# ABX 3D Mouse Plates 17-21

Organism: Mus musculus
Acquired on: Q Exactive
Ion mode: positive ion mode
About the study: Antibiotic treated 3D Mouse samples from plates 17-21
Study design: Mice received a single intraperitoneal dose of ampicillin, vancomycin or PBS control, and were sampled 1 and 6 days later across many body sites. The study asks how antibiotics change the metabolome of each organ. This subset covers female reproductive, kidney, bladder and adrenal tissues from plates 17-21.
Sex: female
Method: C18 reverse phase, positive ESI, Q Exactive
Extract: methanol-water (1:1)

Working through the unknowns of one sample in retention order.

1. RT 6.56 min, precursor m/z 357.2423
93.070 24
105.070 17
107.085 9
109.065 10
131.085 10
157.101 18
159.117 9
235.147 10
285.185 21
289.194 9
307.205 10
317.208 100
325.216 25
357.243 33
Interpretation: Composition C23H33O3+; not identified further. This scan alone may not settle the call. Confidence 0.92.
Fragment ions: 357.243 precursor; 325.216 C22H29O2+ (loss of CH4O); 307.205 C22H27O+ (loss of CH6O2); 285.185 C19H25O2+ (loss of C4H8O); 159.117 C12H15+ (loss of C11H18O3); 157.101 C12H13+; 131.085 C10H11+; 109.065 C7H9O+; 107.085 C8H11+; 105.070 C8H9+; 93.070 C7H9+

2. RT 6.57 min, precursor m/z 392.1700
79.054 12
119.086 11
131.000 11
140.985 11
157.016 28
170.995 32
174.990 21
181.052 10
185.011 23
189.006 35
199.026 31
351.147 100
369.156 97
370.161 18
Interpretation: By mass alone: 119.086 C9H11+, 79.054 C6H7+.

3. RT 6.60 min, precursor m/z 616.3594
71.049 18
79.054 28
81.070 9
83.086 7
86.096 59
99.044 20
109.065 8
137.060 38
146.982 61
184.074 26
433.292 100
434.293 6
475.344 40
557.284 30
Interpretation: Composition C29H56NNaO9P+; not identified further. Likely class: Glycerophospholipids. This scan alone may not settle the call. Confidence 0.93.
Fragment ions: 557.284 C26H47NaO9P+ (loss of C3H9N); 433.292 C24H42NaO5+ (loss of C5H14NO4P); 146.982 C2H5NaO4P+; 137.060 C8H9O2+; 109.065 C7H9O+; 99.044 C5H7O2+; 86.096 C5H12N+; 83.086 C6H11+; 81.070 C6H9+; 79.054 C6H7+; 71.049 C4H7O+

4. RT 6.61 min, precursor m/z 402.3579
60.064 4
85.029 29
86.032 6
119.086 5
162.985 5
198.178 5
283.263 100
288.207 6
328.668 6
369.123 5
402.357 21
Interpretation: Tentative composition C23H48NO4+. Confidence 0.63.
Fragment ions: 402.357 precursor; 283.263 C18H35O2+ (loss of C5H13NO2); 119.086 C9H11+; 85.029 C4H5O2+

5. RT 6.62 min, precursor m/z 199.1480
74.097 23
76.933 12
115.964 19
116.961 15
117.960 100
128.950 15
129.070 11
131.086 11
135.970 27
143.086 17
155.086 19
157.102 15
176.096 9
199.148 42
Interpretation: Composition C15H19+; not identified further. May be an in-source fragment. Much of the strong signal is not assigned to this ion.

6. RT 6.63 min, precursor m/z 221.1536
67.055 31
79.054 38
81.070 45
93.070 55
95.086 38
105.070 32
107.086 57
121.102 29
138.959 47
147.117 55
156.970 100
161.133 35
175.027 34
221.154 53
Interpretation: Composition C14H21O2+; not identified further. Confidence 1.00.
Fragment ions: 221.154 precursor; 161.133 C12H17+ (loss of C2H4O2); 147.117 C11H15+ (loss of C3H6O2); 121.102 C9H13+ (loss of C5H8O2); 107.086 C8H11+ (loss of C6H10O2); 105.070 C8H9+ (loss of C6H12O2); 95.086 C7H11+ (loss of C7H10O2); 93.070 C7H9+ (loss of C7H12O2); 81.070 C6H9+ (loss of C8H12O2); 79.054 C6H7+ (loss of C8H14O2); 67.055 C5H7+ (loss of C9H14O2)

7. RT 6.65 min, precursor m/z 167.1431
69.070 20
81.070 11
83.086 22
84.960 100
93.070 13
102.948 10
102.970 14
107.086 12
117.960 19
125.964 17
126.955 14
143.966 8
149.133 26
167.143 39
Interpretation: Composition C11H19O+; not identified further. Much of the strong signal is not assigned to this ion.

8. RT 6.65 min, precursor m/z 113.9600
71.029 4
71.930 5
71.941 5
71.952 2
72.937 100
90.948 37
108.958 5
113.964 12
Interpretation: Likely inorganic or metal-containing ion. Confidence 0.80.

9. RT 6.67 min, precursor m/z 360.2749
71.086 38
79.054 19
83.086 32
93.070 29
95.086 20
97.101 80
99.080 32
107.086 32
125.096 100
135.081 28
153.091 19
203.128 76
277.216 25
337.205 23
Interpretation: Likely formula C19H34O5 ([M+NH4]+, ion C19H38NO5+). Confidence 0.88.
Fragment ions: 277.216 C18H29O2+ (loss of CH9NO3); 203.128 C10H19O4+ (loss of C9H19NO); 153.091 C9H13O2+; 135.081 C9H11O+; 125.096 C8H13O+; 107.086 C8H11+; 99.080 C6H11O+; 97.101 C7H13+; 95.086 C7H11+; 93.070 C7H9+; 83.086 C6H11+; 79.054 C6H7+; 71.086 C5H11+
Possible structures for C19H34O5 [M+NH4]+ (probability): 10-nonanoyloxy-10-oxodecanoic acid, CCCCCCCCC(=O)OC(=O)CCCCCCCCC(=O)O, p=8%; 9-decanoyloxy-9-oxononanoic acid, CCCCCCCCCC(=O)OC(=O)CCCCCCCC(=O)O, p=4%; none of these, p=88%

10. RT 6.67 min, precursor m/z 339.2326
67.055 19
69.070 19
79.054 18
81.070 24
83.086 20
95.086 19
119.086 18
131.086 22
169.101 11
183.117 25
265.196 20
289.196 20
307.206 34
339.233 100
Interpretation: Tentative composition C23H31O2+. This scan alone may not settle the call. Confidence 0.72.
Fragment ions: 339.233 precursor; 307.206 C22H27O+ (loss of CH4O); 289.196 C22H25+ (loss of CH6O2); 265.196 C20H25+ (loss of C3H6O2); 183.117 C14H15+ (loss of C9H16O2); 169.101 C13H13+ (loss of C10H18O2); 131.086 C10H11+; 119.086 C9H11+; 95.086 C7H11+; 83.086 C6H11+; 81.070 C6H9+; 79.054 C6H7+; 69.070 C5H9+; 67.055 C5H7+

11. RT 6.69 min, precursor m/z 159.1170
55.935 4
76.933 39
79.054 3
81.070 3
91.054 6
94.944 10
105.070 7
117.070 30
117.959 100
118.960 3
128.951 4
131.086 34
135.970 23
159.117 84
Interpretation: Composition C12H15+; not identified further. Much of the strong signal is not assigned to this ion.

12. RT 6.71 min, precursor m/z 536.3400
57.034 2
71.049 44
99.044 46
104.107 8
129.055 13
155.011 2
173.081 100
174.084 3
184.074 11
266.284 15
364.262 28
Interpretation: By mass alone: 173.081 C8H13O4+, 129.055 C6H9O3+, 104.107 C5H14NO+, 99.044 C5H7O2+, 71.049 C4H7O+. Candidate ion formulas, none certain: C30H50NO5S+ (score 0.38, explains 91%); C24H51NNaO10+ (score 0.36, explains 94%).

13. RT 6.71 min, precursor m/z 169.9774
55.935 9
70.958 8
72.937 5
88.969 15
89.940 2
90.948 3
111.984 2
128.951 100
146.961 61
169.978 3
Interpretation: Likely inorganic or metal-containing ion. Confidence 0.80.

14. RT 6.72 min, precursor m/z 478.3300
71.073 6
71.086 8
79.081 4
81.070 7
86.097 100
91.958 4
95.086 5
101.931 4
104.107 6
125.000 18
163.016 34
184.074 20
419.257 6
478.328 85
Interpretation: Tentatively the lipid LPC 16:0 (C24H50NO7P, [M+H-H2O]+). Confidence 0.68.
Fragment ions: 478.328 precursor; 419.257 C21H40O6P+ (loss of C3H9N); 184.074 C5H15NO4P+; 163.016 C5H8O4P+; 125.000 C2H6O4P+; 104.107 C5H14NO+; 95.086 C7H11+; 86.097 C5H12N+; 81.070 C6H9+; 71.086 C5H11+

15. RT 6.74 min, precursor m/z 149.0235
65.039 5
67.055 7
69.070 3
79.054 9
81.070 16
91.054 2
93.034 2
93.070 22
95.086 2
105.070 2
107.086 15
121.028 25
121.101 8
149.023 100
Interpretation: Composition C8H5O3+; not identified further.
